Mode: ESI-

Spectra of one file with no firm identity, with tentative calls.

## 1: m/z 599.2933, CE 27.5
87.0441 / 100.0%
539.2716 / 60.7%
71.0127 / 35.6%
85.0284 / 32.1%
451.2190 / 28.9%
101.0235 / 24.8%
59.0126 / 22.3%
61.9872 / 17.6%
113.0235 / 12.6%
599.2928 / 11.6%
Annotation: Precursor loses C2H4O2 to 539.2716. Formula candidates: C27H43N4O11- 0.12. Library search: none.

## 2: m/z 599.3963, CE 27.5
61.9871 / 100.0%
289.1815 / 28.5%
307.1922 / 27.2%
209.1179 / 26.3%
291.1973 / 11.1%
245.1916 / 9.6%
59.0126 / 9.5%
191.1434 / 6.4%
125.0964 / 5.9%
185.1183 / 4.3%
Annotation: Tentative composition C36H55O7-. Some main peaks are unassigned, so the spectrum may be mixed.

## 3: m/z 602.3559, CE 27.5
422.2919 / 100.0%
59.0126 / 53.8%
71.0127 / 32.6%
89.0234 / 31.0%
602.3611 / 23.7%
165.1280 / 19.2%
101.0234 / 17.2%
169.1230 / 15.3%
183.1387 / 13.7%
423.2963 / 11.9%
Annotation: Precursor loses C6H12O6 to 422.2919. Formula: undetermined. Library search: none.

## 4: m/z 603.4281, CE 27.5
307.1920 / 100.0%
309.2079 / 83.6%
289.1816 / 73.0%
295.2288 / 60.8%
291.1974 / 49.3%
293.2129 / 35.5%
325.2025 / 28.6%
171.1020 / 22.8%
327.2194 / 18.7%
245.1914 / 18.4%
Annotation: Tentative composition C36H59O7-.
Assigned peaks: 171.1020 C9H15O3-; 245.1914 C17H25O-; 289.1816 C18H25O3-; 291.1974 C18H27O3-; 293.2129 C18H29O3-; 295.2288 C18H31O3-; 307.1920 C18H27O4-; 309.2079 C18H29O4-; 325.2025 C18H29O5-

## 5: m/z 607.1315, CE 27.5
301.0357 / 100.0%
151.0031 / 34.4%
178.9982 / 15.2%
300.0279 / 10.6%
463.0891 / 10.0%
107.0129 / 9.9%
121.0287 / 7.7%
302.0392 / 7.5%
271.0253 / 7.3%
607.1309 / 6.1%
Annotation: Tentative composition C27H27O16-.
Assigned peaks: 121.0287 C7H5O2-; 300.0279 C15H8O7-•; 301.0357 C15H9O7-; 463.0891 C21H19O12-; 607.1309 C27H27O16- precursor

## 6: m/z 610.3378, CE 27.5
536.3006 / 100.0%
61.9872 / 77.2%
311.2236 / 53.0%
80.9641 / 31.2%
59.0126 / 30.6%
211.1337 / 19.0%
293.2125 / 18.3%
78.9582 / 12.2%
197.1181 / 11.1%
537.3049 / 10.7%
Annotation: Tentative composition C28H53NO11P-.
Assigned peaks: 78.9582 O3P-; 197.1181 C11H17O3-; 211.1337 C12H19O3-; 293.2125 C18H29O3-; 311.2236 C18H31O4-; 536.3006 C25H47NO9P- (loss of C3H6O2)

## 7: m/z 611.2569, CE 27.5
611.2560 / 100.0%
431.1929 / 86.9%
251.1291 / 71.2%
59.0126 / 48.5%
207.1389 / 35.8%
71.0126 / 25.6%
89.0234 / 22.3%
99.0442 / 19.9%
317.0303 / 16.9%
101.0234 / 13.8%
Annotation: C26H43O16-; most likely C26H44O16 as [M-H]-. No structure assigned.
Assigned peaks: 207.1389 C13H19O2-; 251.1291 C14H19O4-; 317.0303 C15H9O8-; 431.1929 C20H31O10-; 611.2560 C26H43O16- precursor

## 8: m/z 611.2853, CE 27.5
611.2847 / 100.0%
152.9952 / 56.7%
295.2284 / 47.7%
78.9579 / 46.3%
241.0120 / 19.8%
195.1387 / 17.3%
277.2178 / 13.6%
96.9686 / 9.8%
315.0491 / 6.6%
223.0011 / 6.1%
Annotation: Likely the lipid PI 18:1 (C27H49O13P, [M-H]-).
Assigned peaks: 152.9952 C3H6O5P-; 195.1387 C12H19O2-; 223.0011 C6H8O7P-; 241.0120 C6H10O8P-; 277.2178 C18H29O2-; 295.2284 C18H31O3-; 315.0491 C9H16O10P-; 611.2847 C27H48O13P- precursor

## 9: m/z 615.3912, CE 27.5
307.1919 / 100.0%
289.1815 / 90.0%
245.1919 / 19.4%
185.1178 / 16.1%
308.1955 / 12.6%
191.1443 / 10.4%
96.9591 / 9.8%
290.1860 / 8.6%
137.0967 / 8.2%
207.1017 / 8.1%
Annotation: Tentative composition C36H55O8-.
Assigned peaks: 137.0967 C9H13O-; 185.1178 C10H17O3-; 191.1443 C13H19O-; 245.1919 C17H25O-; 289.1815 C18H25O3-; 307.1919 C18H27O4-

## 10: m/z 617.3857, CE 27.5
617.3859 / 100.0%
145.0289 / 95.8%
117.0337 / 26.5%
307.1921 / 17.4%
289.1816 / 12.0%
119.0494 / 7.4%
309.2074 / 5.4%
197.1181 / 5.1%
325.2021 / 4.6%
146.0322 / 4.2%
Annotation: Tentatively 3-O-E-p-coumaroyl alphitolic acid, C=C(C)C1CCC2(C(=O)O)CCC3(C)C(CCC4C5(C)CC(O)C(OC(=O)C=Cc6ccc(O)cc6)C(C)(C)C5CCC43C)C12 or a related isomer (C39H54O6, [M-H]-). Likely class: Prenol lipids.
Assigned peaks: 117.0337 C8H5O-; 119.0494 C8H7O-; 145.0289 C9H5O2-; 197.1181 C11H17O3-; 289.1816 C18H25O3-; 307.1921 C18H27O4-; 309.2074 C18H29O4-; 325.2021 C18H29O5-; 617.3859 C39H53O6- precursor
Structure candidates for C39H54O6 [M-H]-, most likely first: 3-O-cis-Coumaroylmaslinic acid, CC1(C)CCC2(C(=O)O)CCC3(C)C(=CCC4C5(C)CC(O)C(OC(=O)C=Cc6ccc(O)cc6)C(C)(C)C5CCC43C)C2C1 10%; CC1CCC2(C(=O)O)CCC3(C)C(=CCC4C5(C)CC(O)C(OC(=O)C=Cc6ccc(O)cc6)C(C)(C)C5CCC43C)C2C1C 5%; 3-O-E-p-coumaroyl alphitolic acid, C=C(C)C1CCC2(C(=O)O)CCC3(C)C(CCC4C5(C)CC(O)C(OC(=O)C=Cc6ccc(O)cc6)C(C)(C)C5CCC43C)C12 5%; CC1CC(C(=O)O)C2CCC3(C)C(=CCC4C5(C)CC(O)C(OC(=O)C=Cc6ccc(O)cc6)C(C)(C)C5CCC43C)C2C1C 4%; something else 76%

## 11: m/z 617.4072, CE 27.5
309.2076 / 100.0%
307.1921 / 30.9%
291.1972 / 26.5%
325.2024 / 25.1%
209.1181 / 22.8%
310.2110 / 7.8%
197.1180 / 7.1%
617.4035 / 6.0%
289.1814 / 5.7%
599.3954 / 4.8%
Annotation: Tentative composition C36H57O8-.
Assigned peaks: 197.1180 C11H17O3-; 209.1181 C12H17O3-; 289.1814 C18H25O3-; 291.1972 C18H27O3-; 307.1921 C18H27O4-; 309.2076 C18H29O4-; 325.2024 C18H29O5-; 599.3954 C36H55O7- (loss of H2O); 617.4035 C36H57O8- precursor

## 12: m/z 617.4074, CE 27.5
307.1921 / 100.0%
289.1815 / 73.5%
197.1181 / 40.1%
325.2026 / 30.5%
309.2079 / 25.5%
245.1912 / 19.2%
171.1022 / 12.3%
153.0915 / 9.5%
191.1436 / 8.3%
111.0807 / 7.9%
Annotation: Tentative composition C36H57O8-.
Assigned peaks: 111.0807 C7H11O-; 153.0915 C9H13O2-; 171.1022 C9H15O3-; 191.1436 C13H19O-; 197.1181 C11H17O3-; 245.1912 C17H25O-; 289.1815 C18H25O3-; 307.1921 C18H27O4-; 309.2079 C18H29O4-; 325.2026 C18H29O5-

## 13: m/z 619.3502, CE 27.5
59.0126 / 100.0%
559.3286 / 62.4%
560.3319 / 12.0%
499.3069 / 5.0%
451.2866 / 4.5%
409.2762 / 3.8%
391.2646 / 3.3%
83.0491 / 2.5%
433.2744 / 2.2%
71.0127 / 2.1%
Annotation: Precursor loses C2H4O2 to 559.3286. Formula candidates: C35H47N4O6- 0.08. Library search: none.

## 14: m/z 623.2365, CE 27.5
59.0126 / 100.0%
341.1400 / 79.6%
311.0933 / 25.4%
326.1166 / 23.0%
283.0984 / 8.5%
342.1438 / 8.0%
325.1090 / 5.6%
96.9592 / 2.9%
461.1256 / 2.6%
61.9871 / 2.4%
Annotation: C30H39O14-; most likely C28H36O12 as [M+CH3COO]-. No structure assigned.
Assigned peaks: 283.0984 C17H15O4-; 311.0933 C18H15O5-; 325.1090 C19H17O5-; 326.1166 C19H18O5-•; 341.1400 C20H21O5-

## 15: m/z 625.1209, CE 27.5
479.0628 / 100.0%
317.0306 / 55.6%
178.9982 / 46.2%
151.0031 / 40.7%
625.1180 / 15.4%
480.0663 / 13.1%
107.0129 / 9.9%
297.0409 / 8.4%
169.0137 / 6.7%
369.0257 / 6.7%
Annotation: Tentative composition C30H25O15-.
Assigned peaks: 169.0137 C7H5O5-; 297.0409 C16H9O6-; 317.0306 C15H9O8-; 479.0628 C24H15O11-; 625.1180 C30H25O15- precursor

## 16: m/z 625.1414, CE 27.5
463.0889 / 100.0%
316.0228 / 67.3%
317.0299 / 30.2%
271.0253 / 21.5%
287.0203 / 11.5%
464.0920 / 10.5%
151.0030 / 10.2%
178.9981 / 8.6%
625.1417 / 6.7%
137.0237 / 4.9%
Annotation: Tentatively CC1OC(OC2C(O)C(CO)OC(Oc3c(-c4cc(O)c(O)c(O)c4)oc4cc(O)cc(O)c4c3=O)C2O)C(O)C(O)C1O or a related isomer (C27H30O17, [M-H]-). Likely class: Flavonoids.
Assigned peaks: 137.0237 C7H5O3-; 316.0228 C15H8O8-•; 317.0299 C15H9O8-; 463.0889 C21H19O12-; 625.1417 C27H29O17- precursor

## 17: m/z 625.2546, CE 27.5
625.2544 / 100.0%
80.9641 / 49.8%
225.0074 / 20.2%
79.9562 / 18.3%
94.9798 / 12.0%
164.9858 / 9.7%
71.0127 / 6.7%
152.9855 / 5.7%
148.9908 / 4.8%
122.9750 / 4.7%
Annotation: C27H45O14S-; most likely C27H46O14S as [M-H]-. No structure assigned.

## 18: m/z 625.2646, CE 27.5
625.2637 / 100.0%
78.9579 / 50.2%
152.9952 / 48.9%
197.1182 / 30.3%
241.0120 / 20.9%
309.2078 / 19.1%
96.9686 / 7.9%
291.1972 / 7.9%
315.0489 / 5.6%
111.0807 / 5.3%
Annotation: C27H46O14P-; most likely C27H47O14P as [M-H]-. No structure assigned. Likely class: Glycerophospholipids.
Assigned peaks: 111.0807 C7H11O-; 152.9952 C3H6O5P-; 197.1182 C11H17O3-; 241.0120 C6H10O8P-; 291.1972 C18H27O3-; 309.2078 C18H29O4-; 315.0489 C9H16O10P-; 625.2637 C27H46O14P- precursor

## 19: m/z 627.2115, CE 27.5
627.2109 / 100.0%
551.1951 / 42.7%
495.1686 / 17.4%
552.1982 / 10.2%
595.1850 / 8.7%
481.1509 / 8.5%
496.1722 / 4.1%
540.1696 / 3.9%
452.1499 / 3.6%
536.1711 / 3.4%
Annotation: Precursor loses CH4O to 595.1850, C5H8O4 to 495.1686. Formula: undetermined. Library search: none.

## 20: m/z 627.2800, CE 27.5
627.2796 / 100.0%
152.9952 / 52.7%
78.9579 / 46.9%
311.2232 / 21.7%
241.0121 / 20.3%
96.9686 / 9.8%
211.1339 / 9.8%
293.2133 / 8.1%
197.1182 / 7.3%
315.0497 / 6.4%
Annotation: A weak lead: LPI 18:2;O2, C27H49O14P, [M-H]-.
Assigned peaks: 152.9952 C3H6O5P-; 197.1182 C11H17O3-; 211.1339 C12H19O3-; 241.0121 C6H10O8P-; 293.2133 C18H29O3-; 311.2232 C18H31O4-; 315.0497 C9H16O10P-; 627.2796 C27H48O14P- precursor

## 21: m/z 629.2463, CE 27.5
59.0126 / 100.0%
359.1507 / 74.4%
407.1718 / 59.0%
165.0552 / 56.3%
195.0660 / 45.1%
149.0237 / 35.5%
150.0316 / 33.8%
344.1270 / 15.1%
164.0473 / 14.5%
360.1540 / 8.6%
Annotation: C29H41O15-; most likely C27H38O13 as [M+CH3COO]-. No structure assigned. Likely class: Lignan glycosides.
Assigned peaks: 149.0237 C8H5O3-; 150.0316 C8H6O3-•; 164.0473 C9H8O3-•; 165.0552 C9H9O3-; 195.0660 C10H11O4-; 344.1270 C19H20O6-•; 359.1507 C20H23O6-; 407.1718 C21H27O8-
Structure candidates for C27H38O13 [M+CH3COO]-, most likely first: COc1cc(C(O)C(CO)Oc2c(OC)cc(CCCO)cc2OC)ccc1OC1OC(CO)C(O)C(O)C1O 49%; something else 51%

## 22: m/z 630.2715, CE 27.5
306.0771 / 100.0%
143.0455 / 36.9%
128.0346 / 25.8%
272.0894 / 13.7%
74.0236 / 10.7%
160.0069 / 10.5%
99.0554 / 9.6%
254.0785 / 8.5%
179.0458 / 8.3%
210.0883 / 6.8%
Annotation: C28H44N3O11S-; most likely C28H45N3O11S as [M-H]-. No structure assigned. Likely class: Carboxylic acids and derivatives.
Assigned peaks: 128.0346 C5H6NO3-; 143.0455 C5H7N2O3-; 160.0069 C5H6NO3S-; 179.0458 C8H7N2O3-; 210.0883 C9H12N3O3-; 254.0785 C10H12N3O5-; 272.0894 C10H14N3O6-

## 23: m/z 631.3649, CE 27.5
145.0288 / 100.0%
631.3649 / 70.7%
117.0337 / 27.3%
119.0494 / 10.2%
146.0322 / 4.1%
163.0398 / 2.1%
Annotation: Formula candidates: C40H47N4O3- 0.08. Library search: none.

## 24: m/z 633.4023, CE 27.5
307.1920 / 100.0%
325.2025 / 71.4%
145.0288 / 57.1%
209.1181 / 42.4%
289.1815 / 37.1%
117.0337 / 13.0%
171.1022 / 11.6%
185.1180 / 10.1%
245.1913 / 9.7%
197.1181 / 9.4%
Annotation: Tentative composition C36H57O9-.
Assigned peaks: 117.0337 C8H5O-; 145.0288 C9H5O2-; 171.1022 C9H15O3-; 185.1180 C10H17O3-; 197.1181 C11H17O3-; 209.1181 C12H17O3-; 245.1913 C17H25O-; 289.1815 C18H25O3-; 307.1920 C18H27O4-; 325.2025 C18H29O5-

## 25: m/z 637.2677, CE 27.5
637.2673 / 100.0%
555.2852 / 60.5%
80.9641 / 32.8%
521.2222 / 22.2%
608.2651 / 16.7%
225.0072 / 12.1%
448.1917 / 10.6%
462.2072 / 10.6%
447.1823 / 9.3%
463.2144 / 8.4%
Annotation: Tentative composition C36H37N4O7-.
Assigned peaks: 448.1917 C30H26NO3-; 462.2072 C31H28NO3-; 521.2222 C33H31NO5-•; 608.2651 C35H36N4O6-•; 637.2673 C36H37N4O7- precursor

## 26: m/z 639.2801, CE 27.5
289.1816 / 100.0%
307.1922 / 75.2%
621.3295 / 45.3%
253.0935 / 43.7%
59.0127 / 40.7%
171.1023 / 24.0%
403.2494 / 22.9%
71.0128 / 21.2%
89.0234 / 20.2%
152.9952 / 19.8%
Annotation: Tentative composition C35H43O11-.
Assigned peaks: 171.1023 C9H15O3-; 253.0935 C9H17O8-; 289.1816 C18H25O3-; 307.1922 C18H27O4-; 403.2494 C24H35O5-

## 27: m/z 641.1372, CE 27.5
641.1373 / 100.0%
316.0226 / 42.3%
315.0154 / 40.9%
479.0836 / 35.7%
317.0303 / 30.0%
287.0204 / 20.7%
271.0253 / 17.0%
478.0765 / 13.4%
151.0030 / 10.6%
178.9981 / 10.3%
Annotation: Likely Myricetin 3,3'-digalactoside, O=c1c(OC2OC(CO)C(O)C(O)C2O)c(-c2cc(O)c(O)c(OC3OC(CO)C(O)C(O)C3O)c2)oc2cc(O)cc(O)c12 or a close isomer (C27H30O18, [M-H]-). Likely class: Flavonoids.
Assigned peaks: 316.0226 C15H8O8-•; 317.0303 C15H9O8-; 478.0765 C21H18O13-•; 479.0836 C21H19O13-; 641.1373 C27H29O18- precursor

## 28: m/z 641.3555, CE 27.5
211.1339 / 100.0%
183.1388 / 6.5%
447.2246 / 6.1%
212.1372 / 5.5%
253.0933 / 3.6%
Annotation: Formula candidates: C34H49N4O8- 0.10. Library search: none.

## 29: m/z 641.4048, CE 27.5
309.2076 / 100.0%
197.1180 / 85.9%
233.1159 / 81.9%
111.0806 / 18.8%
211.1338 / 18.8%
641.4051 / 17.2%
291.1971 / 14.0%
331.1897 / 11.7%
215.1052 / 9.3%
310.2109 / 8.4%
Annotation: Formula: undetermined. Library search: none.

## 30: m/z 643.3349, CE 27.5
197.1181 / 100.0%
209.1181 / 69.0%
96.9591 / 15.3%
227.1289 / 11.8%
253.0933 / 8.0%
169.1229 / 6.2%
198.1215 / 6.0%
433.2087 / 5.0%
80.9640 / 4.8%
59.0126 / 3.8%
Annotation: C32H51O13-; most likely C32H52O13 as [M-H]-. No structure assigned.
Assigned peaks: 169.1229 C10H17O2-; 197.1181 C11H17O3-; 209.1181 C12H17O3-; 227.1289 C12H19O4-; 253.0933 C9H17O8-; 433.2087 C20H33O10-

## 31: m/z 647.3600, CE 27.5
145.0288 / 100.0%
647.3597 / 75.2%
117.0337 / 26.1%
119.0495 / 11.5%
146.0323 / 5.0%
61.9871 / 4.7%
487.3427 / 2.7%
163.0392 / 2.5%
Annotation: Tentative composition C39H51O8-.
Assigned peaks: 117.0337 C8H5O-; 119.0495 C8H7O-; 145.0288 C9H5O2-; 647.3597 C39H51O8- precursor

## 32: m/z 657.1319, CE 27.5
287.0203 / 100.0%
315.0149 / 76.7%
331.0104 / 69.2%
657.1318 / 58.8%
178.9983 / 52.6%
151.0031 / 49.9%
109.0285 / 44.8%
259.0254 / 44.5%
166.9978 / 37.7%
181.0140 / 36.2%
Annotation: C27H29O19-; most likely C27H30O19 as [M-H]-. No structure assigned.
Assigned peaks: 181.0140 C8H5O5-; 259.0254 C13H7O6-; 657.1318 C27H29O19- precursor

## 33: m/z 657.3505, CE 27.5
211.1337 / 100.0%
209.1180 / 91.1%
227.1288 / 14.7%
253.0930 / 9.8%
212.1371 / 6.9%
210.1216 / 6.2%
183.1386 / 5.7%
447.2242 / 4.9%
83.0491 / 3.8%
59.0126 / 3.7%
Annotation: C33H53O13-; most likely C33H54O13 as [M-H]-. No structure assigned.
Assigned peaks: 183.1386 C11H19O2-; 209.1180 C12H17O3-; 211.1337 C12H19O3-; 227.1288 C12H19O4-; 253.0930 C9H17O8-; 447.2242 C21H35O10-

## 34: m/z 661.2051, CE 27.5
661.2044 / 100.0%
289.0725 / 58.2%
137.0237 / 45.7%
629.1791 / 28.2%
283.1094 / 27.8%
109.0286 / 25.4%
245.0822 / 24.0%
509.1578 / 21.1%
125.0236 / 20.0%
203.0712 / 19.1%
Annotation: Precursor loses CH4O to 629.1791. Formula: undetermined. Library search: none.
